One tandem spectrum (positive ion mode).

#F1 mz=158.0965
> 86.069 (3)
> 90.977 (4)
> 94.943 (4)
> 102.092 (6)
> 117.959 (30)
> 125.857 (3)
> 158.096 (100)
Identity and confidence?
Likely inorganic or metal-containing ion. This scan alone may not settle the call. Estimated probability 0.78. Retention 9.3 min.

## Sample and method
Instrument: Q Exactive
Study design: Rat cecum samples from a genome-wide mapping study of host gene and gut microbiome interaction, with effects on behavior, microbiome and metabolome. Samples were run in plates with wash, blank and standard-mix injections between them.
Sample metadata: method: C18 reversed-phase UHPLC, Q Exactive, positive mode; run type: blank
Dataset: SEED - Rat Cecum
Tags: SEED, CMI, rat, cecum
Repository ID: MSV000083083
